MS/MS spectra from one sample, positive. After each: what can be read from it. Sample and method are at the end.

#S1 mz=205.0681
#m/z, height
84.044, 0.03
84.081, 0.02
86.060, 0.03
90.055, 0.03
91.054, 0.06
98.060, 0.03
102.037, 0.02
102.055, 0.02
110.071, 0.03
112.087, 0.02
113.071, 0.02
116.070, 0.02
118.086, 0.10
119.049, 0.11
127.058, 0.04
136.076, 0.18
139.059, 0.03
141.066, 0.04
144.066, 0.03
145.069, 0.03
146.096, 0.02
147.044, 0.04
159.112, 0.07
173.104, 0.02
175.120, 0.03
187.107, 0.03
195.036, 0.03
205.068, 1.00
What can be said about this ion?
Fragments with one fitting formula: 141.066 C6H9N2O2+, 113.071 C5H9N2O+, 112.087 C5H10N3+, 110.071 C5H8N3+, 102.055 C4H8NO2+, 98.060 C5H8NO+, 91.054 C7H7+, 86.060 C4H8NO+, 84.081 C5H10N+, 84.044 C4H6NO+. Eluted at 22 s.

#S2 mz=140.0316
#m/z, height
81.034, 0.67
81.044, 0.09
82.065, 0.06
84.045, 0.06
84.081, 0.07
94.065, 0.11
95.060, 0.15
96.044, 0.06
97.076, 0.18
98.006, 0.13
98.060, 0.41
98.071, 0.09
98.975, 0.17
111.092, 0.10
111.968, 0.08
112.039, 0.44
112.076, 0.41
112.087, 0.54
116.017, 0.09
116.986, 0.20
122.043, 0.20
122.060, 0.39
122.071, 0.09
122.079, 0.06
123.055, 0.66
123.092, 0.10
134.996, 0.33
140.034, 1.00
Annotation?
Ion formula C4H7NNaO3+; adduct and structure open. This ion alone may not settle the call. Eluted at 23 s.

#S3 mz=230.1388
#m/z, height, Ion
84.045, 0.02, 
86.097, 0.14, C5H12N+
87.100, 0.05, 
88.076, 0.04, 
103.086, 0.02, 
113.060, 1.00, C6H9O2+
116.071, 0.15, C5H10NO2+
117.074, 0.10, 
144.102, 0.75, C7H14NO2+
156.102, 0.26, C8H14NO2+
184.117, 0.05, 
230.139, 0.35, C11H20NO4+ precursor
Which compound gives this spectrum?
Ion formula probably C11H20NO4+. Eluted at 50 s.

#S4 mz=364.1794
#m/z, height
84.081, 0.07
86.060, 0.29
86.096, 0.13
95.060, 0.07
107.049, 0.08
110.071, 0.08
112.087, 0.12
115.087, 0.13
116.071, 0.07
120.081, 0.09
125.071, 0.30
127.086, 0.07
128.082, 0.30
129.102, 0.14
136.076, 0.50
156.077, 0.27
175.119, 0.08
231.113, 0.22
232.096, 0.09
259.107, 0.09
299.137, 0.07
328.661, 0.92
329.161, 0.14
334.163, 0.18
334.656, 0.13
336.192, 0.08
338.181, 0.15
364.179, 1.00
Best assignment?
Fragments with one fitting formula: 156.077 C6H10N3O2+, 136.076 C8H10NO+, 128.082 C5H10N3O+, 125.071 C6H9N2O+, 120.081 C8H10N+, 116.071 C5H10NO2+, 115.087 C5H11N2O+, 112.087 C5H10N3+, 107.049 C7H7O+, 95.060 C5H7N2+, 86.096 C5H12N+, 86.060 C4H8NO+, 84.081 C5H10N+. Eluted at 97 s.

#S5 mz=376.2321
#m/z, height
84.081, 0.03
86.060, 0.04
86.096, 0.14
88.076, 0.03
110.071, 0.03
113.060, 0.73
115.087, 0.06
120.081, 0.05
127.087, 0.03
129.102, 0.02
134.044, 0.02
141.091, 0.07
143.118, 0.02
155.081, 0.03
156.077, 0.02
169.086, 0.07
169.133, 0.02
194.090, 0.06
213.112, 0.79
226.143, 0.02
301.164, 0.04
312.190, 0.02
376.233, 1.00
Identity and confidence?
Formula candidates: C18H34NO7+, score 0.55. If C18H34NO7+: assigned ions: 301.164 C15H25O6+, 213.112 C11H17O4+, 169.086 C9H13O3+, 141.091 C8H13O2+, 113.060 C6H9O2+. Eluted at 114 s.

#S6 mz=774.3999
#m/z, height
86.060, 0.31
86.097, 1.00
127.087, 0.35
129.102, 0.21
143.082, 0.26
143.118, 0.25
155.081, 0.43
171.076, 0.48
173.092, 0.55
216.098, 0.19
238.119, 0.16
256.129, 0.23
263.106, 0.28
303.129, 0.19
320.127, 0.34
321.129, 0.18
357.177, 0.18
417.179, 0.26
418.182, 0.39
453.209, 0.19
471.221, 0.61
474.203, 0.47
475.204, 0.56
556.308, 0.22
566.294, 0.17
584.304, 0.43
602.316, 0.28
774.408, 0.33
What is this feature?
Fragments with one fitting formula: 173.092 C7H13N2O3+, 171.076 C7H11N2O3+, 155.081 C7H11N2O2+, 143.118 C7H15N2O+, 129.102 C6H13N2O+, 127.087 C6H11N2O+, 86.097 C5H12N+, 86.060 C4H8NO+. Eluted at 119 s.

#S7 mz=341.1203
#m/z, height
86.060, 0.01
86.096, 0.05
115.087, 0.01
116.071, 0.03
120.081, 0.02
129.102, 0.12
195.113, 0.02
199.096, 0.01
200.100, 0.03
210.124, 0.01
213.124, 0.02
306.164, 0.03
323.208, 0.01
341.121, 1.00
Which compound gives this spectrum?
Formula candidates: C12H17N6O6+, score 0.27. Fragments with one fitting formula: 129.102 C6H13N2O+, 120.081 C8H10N+, 116.071 C5H10NO2+, 86.096 C5H12N+, 86.060 C4H8NO+. Eluted at 132 s.

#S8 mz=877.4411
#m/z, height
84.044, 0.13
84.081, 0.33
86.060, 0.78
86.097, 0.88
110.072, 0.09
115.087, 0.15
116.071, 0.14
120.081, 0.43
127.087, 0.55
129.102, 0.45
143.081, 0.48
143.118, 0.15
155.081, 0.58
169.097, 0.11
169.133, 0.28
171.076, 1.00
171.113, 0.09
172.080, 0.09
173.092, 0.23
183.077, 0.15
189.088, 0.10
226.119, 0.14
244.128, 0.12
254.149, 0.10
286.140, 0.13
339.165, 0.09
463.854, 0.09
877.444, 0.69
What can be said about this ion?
Fragments with one fitting formula: 171.076 C7H11N2O3+, 143.118 C7H15N2O+, 143.081 C6H11N2O2+, 129.102 C6H13N2O+, 127.087 C6H11N2O+, 120.081 C8H10N+, 116.071 C5H10NO2+, 115.087 C5H11N2O+, 86.097 C5H12N+, 86.060 C4H8NO+, 84.081 C5H10N+, 84.044 C4H6NO+. Eluted at 136 s.

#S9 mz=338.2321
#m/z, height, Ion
84.081, 0.05, C5H10N+
84.085, 0.01, 
86.060, 0.02, C4H8NO+
86.096, 0.17, C5H12N+
87.044, 0.02, C4H7O2+
87.100, 0.01, 
90.091, 0.05, C4H12NO+
101.060, 0.01, C5H9O2+
102.091, 0.02, C5H12NO+
113.059, 0.06, C6H9O2+
120.081, 0.03, C8H10N+
127.076, 0.01, 
129.054, 0.01, C6H9O3+
129.102, 0.05, 
131.070, 0.01, C6H11O3+
132.101, 0.03, C6H14NO2+
133.085, 0.01, 
143.118, 0.09, 
171.113, 0.01, 
191.106, 0.16, C12H15O2+
209.128, 0.02, 
212.131, 0.01, 
217.133, 0.02, 
218.132, 0.01, 
237.123, 0.01, 
245.129, 0.02, 
274.155, 0.01, 
338.232, 1.00, C19H32NO4+ precursor
Identity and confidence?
Ion formula probably C19H32NO4+. Eluted at 147 s.
Ranked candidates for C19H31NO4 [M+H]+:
C=C1CC2OC(=O)C(CN(CC)CC)C2C(O)C=C(C)CCC1O, p=0.08
CCN(CC)CC1C(=O)OC2C1C(O)CC(C)=CCCC1(C)OC21, p=0.07
CCN(CC)CC1C(=O)OC2C=C(C)C(O)CCC(C)=CC(O)C21, p=0.04
other, p=0.81

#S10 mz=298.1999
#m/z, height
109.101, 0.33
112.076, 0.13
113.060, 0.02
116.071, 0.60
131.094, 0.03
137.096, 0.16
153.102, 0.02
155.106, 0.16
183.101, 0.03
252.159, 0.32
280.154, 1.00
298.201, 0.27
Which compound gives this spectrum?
Mass differences fit C2H6O to 252.159. Fragments with one fitting formula: 155.106 C9H15O2+, 137.096 C9H13O+, 116.071 C5H10NO2+, 112.076 C6H10NO+, 109.101 C8H13+. Eluted at 151 s.

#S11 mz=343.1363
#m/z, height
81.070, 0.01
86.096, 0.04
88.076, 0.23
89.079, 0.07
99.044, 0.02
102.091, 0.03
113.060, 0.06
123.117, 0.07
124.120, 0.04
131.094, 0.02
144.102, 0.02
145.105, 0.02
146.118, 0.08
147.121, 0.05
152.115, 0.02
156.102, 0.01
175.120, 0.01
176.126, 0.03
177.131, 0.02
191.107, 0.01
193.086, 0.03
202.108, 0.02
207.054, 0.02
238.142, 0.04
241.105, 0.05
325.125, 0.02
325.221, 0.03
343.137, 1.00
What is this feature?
Fragments with one fitting formula: 146.118 C7H16NO2+, 144.102 C7H14NO2+, 123.117 C9H15+, 113.060 C6H9O2+, 102.091 C5H12NO+, 99.044 C5H7O2+, 88.076 C4H10NO+, 86.096 C5H12N+. Eluted at 155 s.

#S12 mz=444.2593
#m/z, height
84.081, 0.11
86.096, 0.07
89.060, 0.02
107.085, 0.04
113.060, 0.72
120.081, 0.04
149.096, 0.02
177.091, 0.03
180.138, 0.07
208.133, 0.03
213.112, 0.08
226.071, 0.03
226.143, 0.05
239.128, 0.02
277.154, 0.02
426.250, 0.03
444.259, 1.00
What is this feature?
Formula candidates: C22H38NO8+, score 0.75. If C22H38NO8+: fragments: 426.250 C22H36NO7+, 226.143 C12H20NO3+, 213.112 C11H17O4+, 180.138 C11H18NO+, 120.081 C8H10N+, 113.060 C6H9O2+, 107.085 C8H11+, 86.096 C5H12N+, 84.081 C5H10N+. Eluted at 158 s.

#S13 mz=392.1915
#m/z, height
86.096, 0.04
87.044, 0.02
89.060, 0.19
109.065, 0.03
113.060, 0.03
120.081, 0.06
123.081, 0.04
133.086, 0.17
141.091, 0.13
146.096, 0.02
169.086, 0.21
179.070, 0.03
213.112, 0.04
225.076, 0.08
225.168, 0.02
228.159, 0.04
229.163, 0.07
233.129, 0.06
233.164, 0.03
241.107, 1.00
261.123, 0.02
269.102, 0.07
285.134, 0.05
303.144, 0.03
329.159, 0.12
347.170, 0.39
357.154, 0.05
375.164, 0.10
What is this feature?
Mass differences fit NH3 to 375.164, CH3NO to 347.170. Fragments with one fitting formula: 141.091 C8H13O2+, 133.086 C6H13O3+, 120.081 C8H10N+, 89.060 C4H9O2+. Eluted at 158 s.

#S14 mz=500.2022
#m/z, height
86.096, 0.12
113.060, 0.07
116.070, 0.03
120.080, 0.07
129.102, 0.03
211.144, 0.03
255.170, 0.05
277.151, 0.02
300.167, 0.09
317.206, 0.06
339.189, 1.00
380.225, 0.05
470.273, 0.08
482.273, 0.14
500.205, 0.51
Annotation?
Fragments with one fitting formula: 120.080 C8H10N+, 113.060 C6H9O2+, 86.096 C5H12N+. Eluted at 159 s.

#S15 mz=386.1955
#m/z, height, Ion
76.076, 0.08, C3H10NO+
86.096, 0.02, 
88.076, 0.75, C4H10NO+
99.044, 0.03, 
101.060, 0.08, C5H9O2+
105.033, 0.05, C7H5O+
113.060, 0.03, 
116.070, 0.02, 
130.086, 0.03, C6H12NO2+
131.094, 0.42, 
144.102, 0.29, C7H14NO2+
146.117, 0.20, C7H16NO2+
158.117, 0.06, C8H16NO2+
160.097, 0.03, C7H14NO3+
165.070, 0.02, 
167.085, 0.65, C13H11+
174.112, 0.10, C8H16NO3+
175.120, 0.27, 
176.128, 0.25, C8H18NO3+
190.107, 0.07, C8H16NO4+
195.080, 0.25, C14H11O+
239.100, 0.03, 
249.128, 0.02, 
386.196, 1.00, C22H28NO5+ precursor
Annotation?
Ion formula probably C22H28NO5+. Eluted at 162 s.

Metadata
Organism: Homo sapiens
Instrument: Q Exactive
Extract: methanol-water (1:1)
Clinical group: no disease reported
Method: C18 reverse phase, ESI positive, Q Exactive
Material: tooth powder
Study: phase2 1000 teeth
Tags: Teeth, Stains
